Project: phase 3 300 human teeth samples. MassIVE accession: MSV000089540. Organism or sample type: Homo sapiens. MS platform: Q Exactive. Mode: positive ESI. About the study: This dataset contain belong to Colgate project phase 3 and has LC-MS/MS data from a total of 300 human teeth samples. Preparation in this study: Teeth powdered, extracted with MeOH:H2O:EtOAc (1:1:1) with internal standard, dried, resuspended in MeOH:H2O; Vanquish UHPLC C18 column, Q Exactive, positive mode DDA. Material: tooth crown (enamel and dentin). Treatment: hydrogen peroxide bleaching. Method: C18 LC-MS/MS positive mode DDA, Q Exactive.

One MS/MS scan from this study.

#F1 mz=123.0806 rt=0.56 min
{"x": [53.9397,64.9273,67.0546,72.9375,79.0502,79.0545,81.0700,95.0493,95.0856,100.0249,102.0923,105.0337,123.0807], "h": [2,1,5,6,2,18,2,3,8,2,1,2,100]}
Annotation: C8H11O+; most likely C8H10O as [M+H]+. No structure assigned. Estimated probability 0.71.
Candidates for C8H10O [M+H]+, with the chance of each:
  2-oxabicyclo[3.2.2]nona-3,6-diene, C1=CC2C=CC(CC2)O1 12%
  cyclohepta-1,4-diene-1-carbaldehyde, O=CC1=CCC=CCC1 5%
  2-ethenylcyclopentene-1-carbaldehyde, C=CC1=C(C=O)CCC1 4%
  not listed 79%
Fragment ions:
  67.0546 = C5H7+
  79.0545 = C6H7+
  81.0700 = C6H9+
  95.0493 = C6H7O+
  95.0856 = C7H11+
  123.0807 = C8H11O+ (precursor)
